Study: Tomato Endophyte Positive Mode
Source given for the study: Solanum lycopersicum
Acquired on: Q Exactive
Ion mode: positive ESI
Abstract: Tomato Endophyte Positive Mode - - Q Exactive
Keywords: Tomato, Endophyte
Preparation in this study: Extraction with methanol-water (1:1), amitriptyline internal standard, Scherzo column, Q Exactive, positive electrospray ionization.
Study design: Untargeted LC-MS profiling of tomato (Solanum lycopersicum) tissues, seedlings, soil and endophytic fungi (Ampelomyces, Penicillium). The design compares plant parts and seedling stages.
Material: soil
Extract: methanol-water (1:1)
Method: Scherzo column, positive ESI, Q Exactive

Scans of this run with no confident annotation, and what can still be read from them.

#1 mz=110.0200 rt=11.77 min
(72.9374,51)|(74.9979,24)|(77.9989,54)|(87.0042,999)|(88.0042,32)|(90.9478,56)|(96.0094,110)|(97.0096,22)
Likely magnesium adduct ion: MgC2H4N3O+. Estimated probability 0.92.

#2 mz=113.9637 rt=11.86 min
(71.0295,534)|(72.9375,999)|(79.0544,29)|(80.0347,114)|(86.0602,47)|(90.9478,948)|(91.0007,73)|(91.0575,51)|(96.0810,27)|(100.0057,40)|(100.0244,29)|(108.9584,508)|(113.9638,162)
Likely iron adduct ion: FeC2H4NO+. Estimated probability 0.97.

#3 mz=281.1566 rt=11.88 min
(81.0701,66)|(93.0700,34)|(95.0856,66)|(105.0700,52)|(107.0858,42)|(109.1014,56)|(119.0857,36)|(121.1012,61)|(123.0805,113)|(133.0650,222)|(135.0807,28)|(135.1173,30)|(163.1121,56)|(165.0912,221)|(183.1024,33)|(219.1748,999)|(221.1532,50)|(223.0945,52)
Small ions: 121.1012 C9H13+, 95.0856 C7H11+, 81.0701 C6H9+. Tentative formulas, best first: C16H25O2S+ (93% of fragment height). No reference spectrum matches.

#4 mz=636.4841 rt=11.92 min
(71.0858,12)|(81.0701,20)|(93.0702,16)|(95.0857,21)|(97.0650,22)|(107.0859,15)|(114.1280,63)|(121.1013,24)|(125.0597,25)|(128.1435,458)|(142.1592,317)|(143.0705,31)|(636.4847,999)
Small ions: 142.1592 C9H20N+, 128.1435 C8H18N+, 114.1280 C7H16N+. Tentative formulas, best first: C37H66NO7+ (97% of fragment height). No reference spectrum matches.

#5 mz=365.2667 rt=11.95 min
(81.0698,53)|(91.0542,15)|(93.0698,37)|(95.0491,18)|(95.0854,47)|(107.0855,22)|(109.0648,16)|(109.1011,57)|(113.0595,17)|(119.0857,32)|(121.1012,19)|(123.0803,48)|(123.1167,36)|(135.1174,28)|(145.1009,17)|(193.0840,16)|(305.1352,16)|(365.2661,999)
Small ions: 109.1011 C8H13+, 95.0854 C7H11+, 81.0698 C6H9+. Tentative formulas, best first: C20H38NaO4+ (92% of fragment height); C20H36F3O2+ (92% of fragment height). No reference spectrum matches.

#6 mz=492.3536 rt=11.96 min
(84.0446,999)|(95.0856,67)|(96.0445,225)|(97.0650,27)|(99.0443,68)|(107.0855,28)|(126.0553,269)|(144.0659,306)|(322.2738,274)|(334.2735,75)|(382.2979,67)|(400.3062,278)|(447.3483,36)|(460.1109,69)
C25H50NO8+; most likely C25H49NO8 as [M+H]+. No structure assigned. Estimated probability 0.80.
Chance of each structure for C25H49NO8 [M+H]+: CCCCCCCCCCCCCCCC(=O)NC1C(OCC(O)CO)OC(CO)C(O)C1O (in silico): 17%; none of these: 83%

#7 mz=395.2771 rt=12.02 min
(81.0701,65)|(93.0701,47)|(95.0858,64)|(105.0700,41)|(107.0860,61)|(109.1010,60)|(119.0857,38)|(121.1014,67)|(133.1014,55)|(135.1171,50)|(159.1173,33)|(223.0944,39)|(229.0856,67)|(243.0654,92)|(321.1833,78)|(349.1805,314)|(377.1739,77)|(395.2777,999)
Ion formula probably C23H39O5+. A better scan would help confirm this. Estimated probability 0.54.

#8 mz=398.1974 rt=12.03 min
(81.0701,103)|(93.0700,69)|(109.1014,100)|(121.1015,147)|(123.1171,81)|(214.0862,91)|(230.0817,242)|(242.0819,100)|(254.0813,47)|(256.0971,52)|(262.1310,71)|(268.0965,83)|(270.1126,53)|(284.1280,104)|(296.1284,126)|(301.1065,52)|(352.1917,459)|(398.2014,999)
Precursor loses CH2O2 to 352.1917. Small ions: 121.1015 C9H13+, 109.1014 C8H13+, 81.0701 C6H9+. Tentative formulas, best first: C23H28NO5+ (92% of fragment height). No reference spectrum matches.

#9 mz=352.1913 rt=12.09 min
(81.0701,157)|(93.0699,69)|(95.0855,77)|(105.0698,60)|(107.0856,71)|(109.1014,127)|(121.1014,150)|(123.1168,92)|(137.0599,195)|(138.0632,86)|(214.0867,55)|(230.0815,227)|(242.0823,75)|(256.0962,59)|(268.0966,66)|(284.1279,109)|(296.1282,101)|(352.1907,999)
Reads as metal adduct ion. Estimated probability 0.61.

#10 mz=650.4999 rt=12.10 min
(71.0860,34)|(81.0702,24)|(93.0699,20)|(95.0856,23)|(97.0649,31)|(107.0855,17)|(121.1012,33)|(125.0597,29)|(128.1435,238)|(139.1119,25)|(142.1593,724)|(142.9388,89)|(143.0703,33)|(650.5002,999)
Small ions: 142.1593 C9H20N+, 128.1435 C8H18N+. Tentative formulas, best first: C38H68NO7+ (93% of fragment height). The first would be C38H67NO7 as [M+H]+. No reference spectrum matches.

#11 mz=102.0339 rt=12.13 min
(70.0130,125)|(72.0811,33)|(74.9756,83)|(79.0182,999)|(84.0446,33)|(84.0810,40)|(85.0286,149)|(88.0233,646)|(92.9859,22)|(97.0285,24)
No formula scored well. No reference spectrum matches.

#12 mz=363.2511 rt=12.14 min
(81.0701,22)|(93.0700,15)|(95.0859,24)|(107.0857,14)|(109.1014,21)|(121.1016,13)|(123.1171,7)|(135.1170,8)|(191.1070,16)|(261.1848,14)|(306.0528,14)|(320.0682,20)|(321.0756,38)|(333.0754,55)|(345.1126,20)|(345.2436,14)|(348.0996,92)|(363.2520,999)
Ion formula probably C22H35O4+. A better scan would help confirm this.

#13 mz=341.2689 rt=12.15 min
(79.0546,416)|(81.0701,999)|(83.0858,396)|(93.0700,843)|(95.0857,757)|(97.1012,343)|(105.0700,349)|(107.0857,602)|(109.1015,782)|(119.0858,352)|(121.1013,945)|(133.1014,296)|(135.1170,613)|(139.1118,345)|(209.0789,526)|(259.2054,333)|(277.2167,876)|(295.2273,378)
Precursor loses C2H6O to 295.2273. A weak lead: FA 18:2;O2 ethyl ester, C20H36O4, [M+H]+. Estimated probability 0.50.

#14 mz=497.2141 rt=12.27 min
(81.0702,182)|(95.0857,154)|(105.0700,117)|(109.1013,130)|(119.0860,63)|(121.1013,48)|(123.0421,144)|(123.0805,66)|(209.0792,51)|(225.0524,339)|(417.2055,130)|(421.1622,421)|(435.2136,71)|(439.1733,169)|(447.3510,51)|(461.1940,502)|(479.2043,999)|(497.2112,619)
Precursor loses H2O to 479.2043, 2 H2O to 461.1940. Small ions: 109.1013 C8H13+, 95.0857 C7H11+, 81.0702 C6H9+. Tentative formulas, best first: C26H34NaO8+ (94% of fragment height). The first would be C26H34O8 as [M+Na]+. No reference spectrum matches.

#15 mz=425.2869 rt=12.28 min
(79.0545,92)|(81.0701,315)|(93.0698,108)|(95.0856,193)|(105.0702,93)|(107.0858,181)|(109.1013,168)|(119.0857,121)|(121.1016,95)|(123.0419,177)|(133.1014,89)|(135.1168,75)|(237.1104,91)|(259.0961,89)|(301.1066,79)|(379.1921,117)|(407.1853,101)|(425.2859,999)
Small ions: 107.0858 C8H11+, 95.0856 C7H11+, 81.0701 C6H9+. No formula scored well. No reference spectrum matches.
